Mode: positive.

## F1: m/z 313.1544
strong (>30%): 193.0976 [C10H13N2O2+] 313.1552 [C18H21N2O3+ (precursor)]
medium (5-30%): 70.0658 [C4H8N+] 81.0342 [C5H5O+] 86.0971 [C5H12N+] 121.0653 [C8H9O+] 151.0392 [C8H7O3+] 253.1181 295.1075
weak (<5%): 137.0710 [C7H9N2O+]
-> Tentative composition C18H21N2O3+. Confidence 0.89. RT 471 s.

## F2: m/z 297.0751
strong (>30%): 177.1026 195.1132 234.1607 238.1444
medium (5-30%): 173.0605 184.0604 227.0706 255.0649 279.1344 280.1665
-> Neutral losses: C2H2O to 255.0649. RT 471 s.

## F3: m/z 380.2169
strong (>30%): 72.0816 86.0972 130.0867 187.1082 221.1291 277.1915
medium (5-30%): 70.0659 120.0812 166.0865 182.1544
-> Low-mass fragments fit 130.0867 C6H12NO2+, 120.0812 C8H10N+, 86.0972 C5H12N+, 72.0816 C4H10N+, 70.0659 C4H8N+. Commonly read as 120.0812 (phenylalanine immonium), 86.0972 (leucine or isoleucine immonium), 70.0659 (proline immonium), though other structures fit. RT 472 s.

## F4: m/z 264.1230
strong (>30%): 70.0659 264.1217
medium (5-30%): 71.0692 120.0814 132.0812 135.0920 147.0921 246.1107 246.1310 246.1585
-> Neutral losses: C5H8O4 to 132.0812. Low-mass fragments fit 147.0921 C9H11N2+, 135.0920 C8H11N2+, 132.0812 C9H10N+, 120.0814 C8H10N+, 70.0659 C4H8N+. Commonly read as 120.0814 (phenylalanine immonium), 70.0659 (proline immonium), though other structures fit. RT 470 s.

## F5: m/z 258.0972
strong (>30%): 110.0606 [C6H8NO+] 131.0496 [C9H7O+] 163.0758 [C10H11O2+]
medium (5-30%): 103.0549 [C8H7+] 107.0497 [C7H7O+] 148.0761 [C9H10NO+] 149.0602 [C9H9O2+] 198.0919 212.0912 212.1282
-> Likely O=C(O)CCC(NCc1ccc(CO)o1)C(=O)O or a close isomer (C11H15NO6, [M+H]+). Confidence 0.79. RT 471 s.
Structure candidates for C11H15NO6 [M+H]+, most likely first: O=C(O)CCC(NCc1ccc(CO)o1)C(=O)O 25%; other 75%

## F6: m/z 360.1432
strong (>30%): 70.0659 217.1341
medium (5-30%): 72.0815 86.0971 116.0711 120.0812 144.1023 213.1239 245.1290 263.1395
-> Low-mass fragments fit 144.1023 C7H14NO2+, 120.0812 C8H10N+, 116.0711 C5H10NO2+, 86.0971 C5H12N+, 72.0815 C4H10N+, 70.0659 C4H8N+. Commonly read as 70.0659 (proline immonium), though other structures fit. RT 472 s.

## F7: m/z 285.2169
strong (>30%): 144.1024 [C7H14NO2+] 197.0714 200.1286 [C10H18NO3+] 267.2069 [C15H27N2O2+] 285.2169 [C15H29N2O3+ (precursor)]
medium (5-30%): 86.0972 [C5H12N+] 156.1388 [C9H18NO+] 161.0604 181.1339 [C10H17N2O+] 205.0291
-> Tentative composition C15H29N2O3+. Confidence 0.52. RT 470 s.

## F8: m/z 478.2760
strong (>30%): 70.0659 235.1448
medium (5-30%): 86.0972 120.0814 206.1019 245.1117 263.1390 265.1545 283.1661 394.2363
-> Low-mass fragments fit 120.0814 C8H10N+, 86.0972 C5H12N+, 70.0659 C4H8N+. Commonly read as 120.0814 (phenylalanine immonium), 86.0972 (leucine or isoleucine immonium), 70.0659 (proline immonium), though other structures fit. RT 471 s.

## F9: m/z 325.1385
strong (>30%): 72.0816 [C4H10N+] 112.0398 [C5H6NO2+] 118.0868 [C5H12NO2+] 150.0917 [C9H12NO+] 211.1446 [C11H19N2O2+]
medium (5-30%): 70.0659 [C4H8N+] 116.0712 [C5H10NO2+] 166.0867 [C9H12NO2+] 279.1707 307.1670
-> Ion C15H21N2O6+, likely [M+H]+ of C15H20N2O6; structure open. Confidence 0.83. RT 469 s.

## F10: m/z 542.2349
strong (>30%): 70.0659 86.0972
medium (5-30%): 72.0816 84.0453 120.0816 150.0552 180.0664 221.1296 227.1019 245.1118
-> Low-mass fragments fit 120.0816 C8H10N+, 86.0972 C5H12N+, 84.0453 C4H6NO+, 72.0816 C4H10N+, 70.0659 C4H8N+. Commonly read as 120.0816 (phenylalanine immonium), 86.0972 (leucine or isoleucine immonium), 84.0453 (glutamate or glutamine fragment), though other structures fit. RT 469 s.

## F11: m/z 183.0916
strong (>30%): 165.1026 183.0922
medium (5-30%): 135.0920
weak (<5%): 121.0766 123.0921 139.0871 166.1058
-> No confident match or formula. RT 469 s.

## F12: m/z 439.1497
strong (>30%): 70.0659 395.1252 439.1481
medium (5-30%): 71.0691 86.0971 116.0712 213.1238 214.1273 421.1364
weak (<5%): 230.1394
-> Low-mass fragments fit 116.0712 C5H10NO2+, 86.0971 C5H12N+, 70.0659 C4H8N+. Commonly read as 86.0971 (leucine or isoleucine immonium), 70.0659 (proline immonium), though other structures fit. RT 469 s.

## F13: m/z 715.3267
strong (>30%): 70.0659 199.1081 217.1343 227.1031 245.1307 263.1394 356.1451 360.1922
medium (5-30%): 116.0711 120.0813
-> Low-mass fragments fit 120.0813 C8H10N+, 116.0711 C5H10NO2+, 70.0659 C4H8N+. Commonly read as 120.0813 (phenylalanine immonium), 70.0659 (proline immonium), though other structures fit. RT 470 s.

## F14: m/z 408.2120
strong (>30%): 136.0396 [C7H6NO2+] 265.1552 [C14H21N2O3+] 408.2148 [C20H30N3O6+ (precursor)]
medium (5-30%): 70.0659 [C4H8N+] 86.0972 [C5H12N+] 116.0709 [C5H10NO2+] 162.0592 221.1289 [C12H17N2O2+] 249.1242 [C13H17N2O3+] 364.1868
-> Ion C20H30N3O6+, likely [M+H]+ of C20H29N3O6; structure open. Confidence 0.82. RT 471 s.

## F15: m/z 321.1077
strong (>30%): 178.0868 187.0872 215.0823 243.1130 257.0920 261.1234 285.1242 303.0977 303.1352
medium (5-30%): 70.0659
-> Likely metal adduct ion. Confidence 0.53. RT 471 s.

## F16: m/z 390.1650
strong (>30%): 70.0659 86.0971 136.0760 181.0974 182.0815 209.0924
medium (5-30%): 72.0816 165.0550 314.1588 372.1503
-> Ranked ion formulas (unconfirmed): C19H24N3O6+ (82% of fragment height). The first would be C19H23N3O6 as [M+H]+. Under C19H24N3O6+: fragment formulas: 209.0924 C10H13N2O3+, 182.0815 C9H12NO3+, 181.0974 C9H13N2O2+, 165.0550 C9H9O3+, 136.0760 C8H10NO+, 86.0971 C5H12N+, 72.0816 C4H10N+, 70.0659 C4H8N+. RT 469 s.

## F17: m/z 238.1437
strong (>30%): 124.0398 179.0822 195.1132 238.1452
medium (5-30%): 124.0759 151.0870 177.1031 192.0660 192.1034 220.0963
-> Tentative composition C13H20NO3+. Another ion of the same compound would help confirm this. RT 472 s.

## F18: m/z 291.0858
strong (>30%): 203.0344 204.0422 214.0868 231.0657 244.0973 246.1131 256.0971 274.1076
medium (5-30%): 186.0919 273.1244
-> Likely metal adduct ion. Confidence 0.56. RT 469 s.

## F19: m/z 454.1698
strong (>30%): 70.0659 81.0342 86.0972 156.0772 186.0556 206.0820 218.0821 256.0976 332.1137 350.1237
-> Low-mass fragments fit 156.0772 C6H10N3O2+, 86.0972 C5H12N+, 81.0342 C5H5O+, 70.0659 C4H8N+. Commonly read as 86.0972 (leucine or isoleucine immonium), 70.0659 (proline immonium), though other structures fit. RT 469 s.

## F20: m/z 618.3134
strong (>30%): 70.0659 [C4H8N+] 227.1032 [C10H15N2O4+] 279.1346 [C14H19N2O4+]
medium (5-30%): 86.0971 [C5H12N+] 116.0710 [C5H10NO2+] 199.1081 [C9H15N2O3+] 217.1346 [C13H17N2O+] 263.1384 340.1877 [C16H26N3O5+] 360.1927 [C19H26N3O4+]
-> Tentatively CC(C)CC(NC(=O)C(CCC(=O)O)NC(=O)C1CCCN1)C(=O)N1CCCC1C(=O)NC(Cc1ccc(O)cc1)C(=O)O or a related isomer (C30H43N5O9, [M+H]+). Confidence 0.52. RT 471 s.

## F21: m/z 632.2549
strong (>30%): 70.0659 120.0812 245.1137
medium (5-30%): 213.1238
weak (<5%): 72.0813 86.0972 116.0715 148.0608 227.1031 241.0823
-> Low-mass fragments fit 120.0812 C8H10N+, 70.0659 C4H8N+. Commonly read as 120.0812 (phenylalanine immonium), 70.0659 (proline immonium), though other structures fit. RT 469 s.

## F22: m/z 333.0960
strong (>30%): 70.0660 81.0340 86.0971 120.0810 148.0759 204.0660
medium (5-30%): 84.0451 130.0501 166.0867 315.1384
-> Low-mass fragments fit 130.0501 C5H8NO3+, 120.0810 C8H10N+, 86.0971 C5H12N+, 84.0451 C4H6NO+, 81.0340 C5H5O+, 70.0660 C4H8N+. Commonly read as 120.0810 (phenylalanine immonium), 86.0971 (leucine or isoleucine immonium), 84.0451 (glutamate or glutamine fragment), though other structures fit. RT 472 s.

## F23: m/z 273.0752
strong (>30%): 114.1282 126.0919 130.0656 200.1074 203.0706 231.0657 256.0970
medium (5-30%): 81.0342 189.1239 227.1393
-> Neutral losses: C2H2O to 231.0657. Low-mass fragments fit 130.0656 C9H8N+, 126.0919 C7H12NO+, 81.0342 C5H5O+. Commonly read as 130.0656 (indole methylene), though other structures fit. RT 469 s.

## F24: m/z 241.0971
strong (>30%): 223.0872 [C14H11N2O+] 241.0981 [C14H13N2O2+ (precursor)]
medium (5-30%): 70.0659 [C4H8N+] 86.0972 114.0919 144.1023
weak (<5%): 163.0873 181.0984 223.1081 224.0907
-> Tentative composition C14H13N2O2+. Confidence 0.52. RT 470 s.

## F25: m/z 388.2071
strong (>30%): 72.0816 [C4H10N+] 86.0972 [C5H12N+] 130.0866 [C6H12NO2+] 144.1023 [C7H14NO2+]
medium (5-30%): 70.0659 [C4H8N+] 98.0970 [C6H12N+] 162.0913 [C10H12NO+] 180.1023 [C10H14NO2+] 229.1556 [C11H21N2O3+] 243.1711 [C12H23N2O3+]
-> Tentative composition C17H30N3O7+. Confidence 0.56. RT 472 s.

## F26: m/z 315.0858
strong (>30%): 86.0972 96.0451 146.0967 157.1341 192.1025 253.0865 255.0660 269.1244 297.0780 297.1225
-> Likely metal adduct ion. Confidence 0.55. RT 471 s.

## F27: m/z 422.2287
strong (>30%): 70.0659 [C4H8N+] 263.1759 [C15H23N2O2+]
medium (5-30%): 72.0815 [C4H10N+] 81.0344 [C5H5O+] 86.0971 [C5H12N+] 150.0919 [C9H12NO+] 164.1073 [C10H14NO+] 195.0768 [C9H11N2O3+] 293.1499 [C15H21N2O4+] 376.2278
-> Tentative composition C21H32N3O6+. Confidence 0.50. RT 472 s.

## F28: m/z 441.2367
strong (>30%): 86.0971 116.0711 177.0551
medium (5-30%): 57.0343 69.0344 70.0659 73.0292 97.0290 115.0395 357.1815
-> Low-mass fragments fit 116.0711 C5H10NO2+, 115.0395 C5H7O3+, 97.0290 C5H5O2+, 86.0971 C5H12N+, 73.0292 C3H5O2+, 70.0659 C4H8N+, 69.0344 C4H5O+, 57.0343 C3H5O+. Commonly read as 86.0971 (leucine or isoleucine immonium), 70.0659 (proline immonium), though other structures fit. RT 471 s.

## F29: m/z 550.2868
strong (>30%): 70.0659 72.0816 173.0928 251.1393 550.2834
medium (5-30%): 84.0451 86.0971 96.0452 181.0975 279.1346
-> Low-mass fragments fit 173.0928 C7H13N2O3+, 96.0452 C5H6NO+, 86.0971 C5H12N+, 84.0451 C4H6NO+, 72.0816 C4H10N+, 70.0659 C4H8N+. Commonly read as 86.0971 (leucine or isoleucine immonium), 70.0659 (proline immonium), though other structures fit. Ranked ion formulas (unconfirmed): C26H40N5O8+ (100% of fragment height). RT 472 s.

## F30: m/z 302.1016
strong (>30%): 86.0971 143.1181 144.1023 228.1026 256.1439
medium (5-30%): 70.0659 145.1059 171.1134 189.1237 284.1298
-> Tentative composition C16H16NO5+. RT 471 s.

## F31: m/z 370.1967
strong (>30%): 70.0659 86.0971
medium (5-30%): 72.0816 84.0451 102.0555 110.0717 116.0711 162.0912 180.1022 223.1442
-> Low-mass fragments fit 116.0711 C5H10NO2+, 110.0717 C5H8N3+, 102.0555 C4H8NO2+, 86.0971 C5H12N+, 84.0451 C4H6NO+, 72.0816 C4H10N+, 70.0659 C4H8N+. Commonly read as 86.0971 (leucine or isoleucine immonium), 70.0659 (proline immonium), though other structures fit. Ranked ion formulas (unconfirmed): C17H28N3O6+ (77% of fragment height). RT 472 s.

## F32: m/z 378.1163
strong (>30%): 120.0812 [C8H10N+] 166.0867 [C9H12NO2+]
medium (5-30%): 70.0660 [C4H8N+] 74.0608 [C3H8NO+] 140.0710 [C7H10NO2+] 185.0926 235.1454 304.1168 360.1034 378.1114
-> Tentative composition C18H20NO8+. This spectrum alone may not be enough to confirm it. Confidence 0.59. RT 471 s.

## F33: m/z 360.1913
strong (>30%): 70.0659 [C4H8N+] 217.1341 [C13H17N2O+]
medium (5-30%): 72.0815 [C4H10N+] 86.0971 [C5H12N+] 116.0711 [C5H10NO2+] 120.0812 [C8H10N+] 213.1239 [C10H17N2O3+] 245.1290 [C14H17N2O2+] 263.1394 [C14H19N2O3+] 360.1893 [C19H26N3O4+ (precursor)]
-> Likely Pro-Phe-Pro, O=C(NC(Cc1ccccc1)C(=O)N1CCCC1C(=O)O)C1CCCN1 or a close isomer (C19H25N3O4, [M+H]+). Confidence 0.74. RT 470 s.
Structure candidates for C19H25N3O4 [M+H]+, most likely first: Pro-Phe-Pro, O=C(NC(Cc1ccccc1)C(=O)N1CCCC1C(=O)O)C1CCCN1 74%; Phe-Pro-Pro, NC(Cc1ccccc1)C(=O)N1CCCC1C(=O)N1CCCC1C(=O)O 5%; other 21%

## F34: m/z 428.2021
strong (>30%): 70.0659 [C4H8N+] 86.0971 [C5H12N+] 154.0867 [C8H12NO2+] 267.1709 [C14H23N2O3+]
medium (5-30%): 72.0816 [C4H10N+] 116.0711 [C5H10NO2+] 138.1157 144.1019 [C7H14NO2+] 285.1225 [C13H19NO6+•] 410.1665
-> Tentative composition C19H30N3O8+. Another ion of the same compound would help confirm this. Confidence 0.54. RT 472 s.

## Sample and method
Source given for the study: cereal vinegar sediment (food)
MS platform: Q Exactive HF-X
Material: cereal vinegar sediment
Extract: 80% methanol
Method: positive mode, HSS T3, Q Exactive HF-X
Data set: LC-MS raw data for cereal vinegar sediments
